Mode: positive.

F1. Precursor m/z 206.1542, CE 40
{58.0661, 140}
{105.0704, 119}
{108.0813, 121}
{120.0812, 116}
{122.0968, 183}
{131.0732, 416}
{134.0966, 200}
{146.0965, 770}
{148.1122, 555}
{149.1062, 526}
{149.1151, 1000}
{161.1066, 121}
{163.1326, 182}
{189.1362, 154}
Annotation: Main product ions: 148.1122 C10H14N+, 146.0965 C10H12N+, 120.0812 C8H10N+, 108.0813 C7H10N+, 105.0704 C8H9+, 58.0661 C3H8N+. Likely formula C13H19NO ([M+H]+, ion C13H20NO+). The spectrum may be mixed. It comes off at 4.8 min.
Possible structures for C13H19NO [M+H]+ (probability): CC(=O)CC(C)NCCc1ccccc1: 41% | other: 59%

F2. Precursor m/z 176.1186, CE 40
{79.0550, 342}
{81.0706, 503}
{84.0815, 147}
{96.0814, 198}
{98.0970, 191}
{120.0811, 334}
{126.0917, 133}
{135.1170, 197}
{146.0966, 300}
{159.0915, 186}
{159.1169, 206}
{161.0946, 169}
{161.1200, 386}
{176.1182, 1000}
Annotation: Mass differences fit NH3 to 159.0915. By mass alone: 159.1169 C12H15+, 146.0966 C10H12N+, 120.0811 C8H10N+, 81.0706 C6H9+, 79.0550 C6H7+. No confident formula. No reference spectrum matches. The spectrum may be mixed. It comes off at 4.7 min.

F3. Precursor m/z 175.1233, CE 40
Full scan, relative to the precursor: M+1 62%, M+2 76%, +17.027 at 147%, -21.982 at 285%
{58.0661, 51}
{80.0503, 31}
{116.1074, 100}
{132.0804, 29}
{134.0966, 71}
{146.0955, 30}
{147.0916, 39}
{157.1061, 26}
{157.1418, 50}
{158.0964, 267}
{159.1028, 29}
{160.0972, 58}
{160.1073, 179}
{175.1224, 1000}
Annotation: Mass differences fit NH3 to 158.0964, C2H4 to 147.0916. By mass alone: 158.0964 C11H12N+, 147.0916 C9H11N2+, 80.0503 C5H6N+, 58.0661 C3H8N+. No confident formula. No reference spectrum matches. It comes off at 4.7 min.

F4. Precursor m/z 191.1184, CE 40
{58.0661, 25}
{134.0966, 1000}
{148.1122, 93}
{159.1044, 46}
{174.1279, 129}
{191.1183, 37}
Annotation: By mass alone: 148.1122 C10H14N+. No confident formula. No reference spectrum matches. The spectrum may be mixed. It comes off at 4.7 min.

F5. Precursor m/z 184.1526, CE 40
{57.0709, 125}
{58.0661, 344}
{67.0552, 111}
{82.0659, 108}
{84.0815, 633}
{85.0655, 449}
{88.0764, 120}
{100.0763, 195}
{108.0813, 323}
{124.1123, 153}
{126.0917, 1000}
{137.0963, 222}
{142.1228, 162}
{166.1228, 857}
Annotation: Best ion formula, uncertain: C10H19N2O+. The selected precursor is its M+1 isotope peak. The spectrum may be mixed. It comes off at 4.8 min.

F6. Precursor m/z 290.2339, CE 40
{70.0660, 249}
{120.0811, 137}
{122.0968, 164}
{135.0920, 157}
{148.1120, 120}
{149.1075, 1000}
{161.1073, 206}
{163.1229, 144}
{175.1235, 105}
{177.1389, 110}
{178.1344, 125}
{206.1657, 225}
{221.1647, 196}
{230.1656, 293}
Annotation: By mass alone: 161.1073 C10H13N2+, 149.1075 C9H13N2+, 70.0660 C4H8N+. Formula candidates: C16H28N5+ (95% of fragment height). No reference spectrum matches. The spectrum may be mixed. It comes off at 4.8 min.

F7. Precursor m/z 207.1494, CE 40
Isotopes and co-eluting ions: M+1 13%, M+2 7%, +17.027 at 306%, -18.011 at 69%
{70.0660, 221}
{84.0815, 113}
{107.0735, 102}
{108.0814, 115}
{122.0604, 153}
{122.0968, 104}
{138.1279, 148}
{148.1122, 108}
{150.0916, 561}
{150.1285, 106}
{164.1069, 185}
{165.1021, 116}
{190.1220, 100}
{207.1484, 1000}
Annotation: Mass differences fit C3H6 to 165.1021. By mass alone: 148.1122 C10H14N+, 138.1279 C9H16N+, 108.0814 C7H10N+, 84.0815 C5H10N+, 70.0660 C4H8N+. No confident formula. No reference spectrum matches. It comes off at 4.7 min.

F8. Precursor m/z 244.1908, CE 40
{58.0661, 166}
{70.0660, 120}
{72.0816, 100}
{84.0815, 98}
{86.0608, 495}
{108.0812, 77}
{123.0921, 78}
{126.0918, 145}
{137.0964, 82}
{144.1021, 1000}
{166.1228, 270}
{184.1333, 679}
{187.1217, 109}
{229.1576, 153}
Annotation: By mass alone: 86.0608 C4H8NO+, 84.0815 C5H10N+, 72.0816 C4H10N+, 70.0660 C4H8N+, 58.0661 C3H8N+. Formula candidates: C13H26NO3+ (78% of fragment height). Top candidate: [M+H]+ of C13H25NO3. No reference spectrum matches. The spectrum may be mixed. It comes off at 4.8 min.

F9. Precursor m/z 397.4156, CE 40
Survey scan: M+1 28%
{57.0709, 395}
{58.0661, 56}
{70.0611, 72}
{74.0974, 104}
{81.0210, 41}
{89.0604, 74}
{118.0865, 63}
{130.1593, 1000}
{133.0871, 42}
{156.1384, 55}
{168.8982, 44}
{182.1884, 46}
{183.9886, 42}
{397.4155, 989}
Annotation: Best ion formula, uncertain: C25H53N2O+. It comes off at 4.7 min.
Possible structures for C25H52N2O [M+H]+ (probability): 17-(dibutylamino)heptadecanamide, CCCCN(CCCC)CCCCCCCCCCCCCCCCC(N)=O: 9% | 1,1-dibutyl-3-hexadecylurea, CCCCCCCCCCCCCCCCNC(=O)N(CCCC)CCCC: 3% | other: 88%

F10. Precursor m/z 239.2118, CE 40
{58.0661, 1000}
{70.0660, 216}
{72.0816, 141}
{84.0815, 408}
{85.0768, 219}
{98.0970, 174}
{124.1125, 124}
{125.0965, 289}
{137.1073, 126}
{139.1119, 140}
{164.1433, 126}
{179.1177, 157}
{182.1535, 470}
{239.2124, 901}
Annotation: Best ion formula, uncertain: C14H27N2O+. The call may need more than this one scan. The spectrum may be mixed. It comes off at 4.7 min.

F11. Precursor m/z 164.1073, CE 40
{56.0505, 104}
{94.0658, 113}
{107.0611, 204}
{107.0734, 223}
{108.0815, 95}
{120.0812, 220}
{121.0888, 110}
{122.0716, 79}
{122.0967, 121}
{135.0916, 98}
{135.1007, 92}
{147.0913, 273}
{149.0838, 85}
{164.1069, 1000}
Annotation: Assigned ions: 120.0812 C8H10N+, 108.0815 C7H10N+, 94.0658 C6H8N+, 56.0505 C3H6N+. Composition C10H14NO+; not identified further. The spectrum may be mixed. It comes off at 4.7 min.

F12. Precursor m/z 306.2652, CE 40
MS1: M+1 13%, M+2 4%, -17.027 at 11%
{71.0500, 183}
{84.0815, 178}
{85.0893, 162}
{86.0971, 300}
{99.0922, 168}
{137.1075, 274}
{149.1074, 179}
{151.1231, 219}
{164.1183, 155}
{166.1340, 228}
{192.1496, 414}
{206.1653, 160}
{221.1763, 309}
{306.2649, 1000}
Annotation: By mass alone: 166.1340 C9H16N3+, 151.1231 C9H15N2+, 137.1075 C8H13N2+, 86.0971 C5H12N+, 71.0500 C4H7O+. Formula candidates: C17H32N5+ (91% of fragment height). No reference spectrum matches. It comes off at 4.7 min.

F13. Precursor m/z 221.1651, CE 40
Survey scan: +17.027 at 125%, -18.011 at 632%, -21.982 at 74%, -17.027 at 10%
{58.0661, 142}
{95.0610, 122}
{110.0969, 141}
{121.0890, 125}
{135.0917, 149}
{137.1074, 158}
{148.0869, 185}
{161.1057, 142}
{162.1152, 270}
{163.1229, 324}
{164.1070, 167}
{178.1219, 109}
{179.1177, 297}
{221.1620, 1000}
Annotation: Mass differences fit C3H6 to 179.1177. By mass alone: 148.0869 C8H10N3+, 137.1074 C8H13N2+, 110.0969 C7H12N+, 95.0610 C5H7N2+, 58.0661 C3H8N+. No confident formula. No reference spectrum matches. It comes off at 4.8 min.

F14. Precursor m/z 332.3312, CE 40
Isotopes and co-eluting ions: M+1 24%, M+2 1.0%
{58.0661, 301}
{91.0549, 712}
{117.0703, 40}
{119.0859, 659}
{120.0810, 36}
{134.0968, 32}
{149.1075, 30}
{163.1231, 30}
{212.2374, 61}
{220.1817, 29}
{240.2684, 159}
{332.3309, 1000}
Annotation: Tentatively Benzyl-dimethyl-tetradecylammonium, CCCCCCCCCCCCCC[N+](C)(C)Cc1ccccc1 or a related isomer (C23H42N, [M]+). It comes off at 4.7 min.
Possible structures for C23H42N [M]+ (probability): dodecyl-[(4-ethylphenyl)methyl]-dimethylazanium, CCCCCCCCCCCC[N+](C)(C)Cc1ccc(CC)cc1: 27% | Benzyl-dimethyl-tetradecylammonium, CCCCCCCCCCCCCC[N+](C)(C)Cc1ccccc1: 8% | dodecyl-dimethyl-(1-phenylpropan-2-yl)azanium, CCCCCCCCCCCC[N+](C)(C)C(C)Cc1ccccc1: 6% | other: 59%

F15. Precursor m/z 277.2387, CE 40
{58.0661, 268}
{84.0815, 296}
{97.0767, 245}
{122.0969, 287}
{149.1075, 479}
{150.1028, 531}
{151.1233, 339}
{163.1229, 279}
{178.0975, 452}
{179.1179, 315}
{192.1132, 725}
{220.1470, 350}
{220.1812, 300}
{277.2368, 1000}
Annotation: By mass alone: 151.1233 C9H15N2+, 150.1028 C8H12N3+, 149.1075 C9H13N2+, 84.0815 C5H10N+, 58.0661 C3H8N+. No confident formula. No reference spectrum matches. The spectrum may be mixed. It comes off at 4.8 min.

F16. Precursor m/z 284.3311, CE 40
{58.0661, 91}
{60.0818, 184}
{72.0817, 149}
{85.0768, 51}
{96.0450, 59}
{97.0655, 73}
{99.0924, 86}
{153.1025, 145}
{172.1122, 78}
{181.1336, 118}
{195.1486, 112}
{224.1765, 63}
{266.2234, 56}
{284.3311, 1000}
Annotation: Best ion formula, uncertain: C19H42N+. The call may need more than this one scan. The spectrum may be mixed. It comes off at 4.8 min.

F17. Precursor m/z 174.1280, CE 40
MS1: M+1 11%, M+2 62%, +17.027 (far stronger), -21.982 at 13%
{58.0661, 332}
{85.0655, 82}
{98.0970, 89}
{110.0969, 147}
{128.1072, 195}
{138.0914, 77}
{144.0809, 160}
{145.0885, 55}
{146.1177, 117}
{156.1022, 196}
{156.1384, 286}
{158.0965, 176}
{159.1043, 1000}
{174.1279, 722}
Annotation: Assigned ions: 158.0965 C11H12N+, 144.0809 C10H10N+, 110.0969 C7H12N+, 58.0661 C3H8N+. Likely formula C12H15N ([M+H]+, ion C12H16N+). It comes off at 4.8 min.
Possible structures for C12H15N [M+H]+ (probability): 2,3,3,5-tetramethylindole, CC1=Nc2ccc(C)cc2C1(C)C: 10% | other: 90%

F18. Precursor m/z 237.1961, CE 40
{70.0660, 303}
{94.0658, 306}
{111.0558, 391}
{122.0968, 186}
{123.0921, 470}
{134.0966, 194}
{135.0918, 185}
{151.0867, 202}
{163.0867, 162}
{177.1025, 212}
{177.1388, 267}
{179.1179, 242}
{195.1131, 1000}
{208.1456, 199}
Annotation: Composition C14H25N2O+; not identified further. This ion alone may not settle the call. The spectrum may be mixed. It comes off at 4.8 min.

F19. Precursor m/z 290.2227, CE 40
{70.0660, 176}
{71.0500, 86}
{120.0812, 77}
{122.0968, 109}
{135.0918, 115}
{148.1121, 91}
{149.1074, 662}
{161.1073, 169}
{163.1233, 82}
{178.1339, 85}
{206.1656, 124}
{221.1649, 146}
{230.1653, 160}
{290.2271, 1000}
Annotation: By mass alone: 161.1073 C10H13N2+, 149.1074 C9H13N2+, 148.1121 C10H14N+, 71.0500 C4H7O+, 70.0660 C4H8N+. Formula candidates: C17H28N3O+ (85% of fragment height). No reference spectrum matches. The spectrum may be mixed. It comes off at 4.8 min.

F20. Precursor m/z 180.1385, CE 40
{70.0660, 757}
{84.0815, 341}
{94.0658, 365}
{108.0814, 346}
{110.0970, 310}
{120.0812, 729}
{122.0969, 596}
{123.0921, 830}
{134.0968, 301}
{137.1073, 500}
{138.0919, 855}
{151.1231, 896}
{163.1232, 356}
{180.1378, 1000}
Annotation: Mass differences fit C3H6 to 138.0919. Fragments: 138.0919 C8H12NO+, 120.0812 C8H10N+, 108.0814 C7H10N+, 94.0658 C6H8N+, 84.0815 C5H10N+, 70.0660 C4H8N+. Best ion formula, uncertain: C11H18NO+. The spectrum may be mixed. It comes off at 4.8 min.

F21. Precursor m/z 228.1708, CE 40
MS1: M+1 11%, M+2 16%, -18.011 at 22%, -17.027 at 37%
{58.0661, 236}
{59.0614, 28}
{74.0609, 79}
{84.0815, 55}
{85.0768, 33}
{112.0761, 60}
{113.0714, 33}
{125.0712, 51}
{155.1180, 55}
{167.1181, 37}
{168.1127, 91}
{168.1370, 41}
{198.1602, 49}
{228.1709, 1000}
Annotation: Mass differences fit CH2O to 198.1602. Best ion formula, uncertain: C11H22N3O2+. This ion alone may not settle the call. It comes off at 4.8 min.

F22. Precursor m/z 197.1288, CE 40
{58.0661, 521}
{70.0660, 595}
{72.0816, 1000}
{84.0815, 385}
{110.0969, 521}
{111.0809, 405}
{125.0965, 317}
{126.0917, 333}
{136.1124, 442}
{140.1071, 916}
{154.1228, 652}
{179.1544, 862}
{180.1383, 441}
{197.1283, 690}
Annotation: Mass differences fit HNCO to 154.1228. Likely formula C10H16N2O2 ([M+H]+, ion C10H17N2O2+). The spectrum may be mixed. It comes off at 4.7 min.

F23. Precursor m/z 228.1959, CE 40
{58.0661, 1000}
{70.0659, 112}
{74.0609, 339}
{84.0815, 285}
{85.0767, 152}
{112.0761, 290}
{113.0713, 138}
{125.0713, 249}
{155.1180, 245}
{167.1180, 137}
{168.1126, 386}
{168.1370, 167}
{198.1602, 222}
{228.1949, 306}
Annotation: Main product ions: 112.0761 C6H10NO+, 84.0815 C5H10N+, 74.0609 C3H8NO+, 58.0661 C3H8N+. Best ion formula, uncertain: C13H26NO2+. The spectrum may be mixed. It comes off at 4.6 min.

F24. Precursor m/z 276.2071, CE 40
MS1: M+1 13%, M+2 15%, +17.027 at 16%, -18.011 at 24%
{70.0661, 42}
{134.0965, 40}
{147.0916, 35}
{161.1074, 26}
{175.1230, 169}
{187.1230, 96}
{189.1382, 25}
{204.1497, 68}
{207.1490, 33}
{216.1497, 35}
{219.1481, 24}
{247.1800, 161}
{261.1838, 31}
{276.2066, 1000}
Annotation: By mass alone: 161.1074 C10H13N2+, 147.0916 C9H11N2+, 70.0661 C4H8N+. No confident formula. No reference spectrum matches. It comes off at 4.7 min.

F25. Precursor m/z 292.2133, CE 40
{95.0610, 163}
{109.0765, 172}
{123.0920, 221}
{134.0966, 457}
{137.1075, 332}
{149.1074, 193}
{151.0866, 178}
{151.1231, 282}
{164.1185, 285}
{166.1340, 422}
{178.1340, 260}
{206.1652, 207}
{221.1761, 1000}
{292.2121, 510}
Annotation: By mass alone: 166.1340 C9H16N3+, 164.1185 C9H14N3+, 151.1231 C9H15N2+, 137.1075 C8H13N2+, 123.0920 C7H11N2+. Formula candidates: C15H26N5O+ (100% of fragment height). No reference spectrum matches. The spectrum may be mixed. It comes off at 4.7 min.

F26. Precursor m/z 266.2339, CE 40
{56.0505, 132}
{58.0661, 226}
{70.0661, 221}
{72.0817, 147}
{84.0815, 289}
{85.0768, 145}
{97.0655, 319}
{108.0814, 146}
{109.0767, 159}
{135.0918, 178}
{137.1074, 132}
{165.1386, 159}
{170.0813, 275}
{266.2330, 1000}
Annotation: By mass alone: 137.1074 C8H13N2+, 109.0767 C6H9N2+, 85.0768 C4H9N2+, 58.0661 C3H8N+, 56.0505 C3H6N+. No confident formula. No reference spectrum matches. The spectrum may be mixed. It comes off at 4.7 min.

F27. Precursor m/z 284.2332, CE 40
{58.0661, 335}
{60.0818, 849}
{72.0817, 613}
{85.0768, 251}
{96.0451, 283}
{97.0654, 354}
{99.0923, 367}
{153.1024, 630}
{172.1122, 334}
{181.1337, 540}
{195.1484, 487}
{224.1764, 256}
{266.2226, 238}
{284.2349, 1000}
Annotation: By mass alone: 99.0923 C5H11N2+, 97.0654 C6H9O+, 72.0817 C4H10N+, 60.0818 C3H10N+, 58.0661 C3H8N+. Formula candidates: C15H30N3O2+ (85% of fragment height). Top candidate: [M+H]+ of C15H29N3O2. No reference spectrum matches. The spectrum may be mixed. It comes off at 4.7 min.

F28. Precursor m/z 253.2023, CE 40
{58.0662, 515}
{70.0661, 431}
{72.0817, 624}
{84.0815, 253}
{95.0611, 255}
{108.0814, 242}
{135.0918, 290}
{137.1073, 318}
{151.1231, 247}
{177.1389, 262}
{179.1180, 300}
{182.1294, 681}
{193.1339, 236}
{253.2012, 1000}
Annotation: By mass alone: 137.1073 C8H13N2+, 95.0611 C5H7N2+, 72.0817 C4H10N+, 70.0661 C4H8N+, 58.0662 C3H8N+. Formula candidates: C13H25N4O+ (100% of fragment height). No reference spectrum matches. The spectrum may be mixed. It comes off at 4.7 min.

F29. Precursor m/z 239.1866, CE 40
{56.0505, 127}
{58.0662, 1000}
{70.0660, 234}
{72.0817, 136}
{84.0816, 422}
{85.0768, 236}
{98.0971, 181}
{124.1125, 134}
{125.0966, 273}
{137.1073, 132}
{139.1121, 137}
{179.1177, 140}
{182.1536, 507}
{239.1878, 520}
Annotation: Best ion formula, uncertain: C12H23N4O+. This ion alone may not settle the call. The spectrum may be mixed. It comes off at 4.7 min.

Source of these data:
Species: Mus musculus
Acquired on: Thermo Q Exactive Plus Orbitrap
Study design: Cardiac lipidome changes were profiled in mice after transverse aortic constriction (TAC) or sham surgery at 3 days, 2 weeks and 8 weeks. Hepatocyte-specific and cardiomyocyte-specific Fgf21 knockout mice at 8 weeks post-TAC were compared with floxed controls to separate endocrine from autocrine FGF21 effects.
Run details: time: 8 weeks post-surgery; genotype: Fgf21 floxed control (wild type); method: positive ion mode, reversed phase C18; treatment: sham surgery (control); material: heart
Project: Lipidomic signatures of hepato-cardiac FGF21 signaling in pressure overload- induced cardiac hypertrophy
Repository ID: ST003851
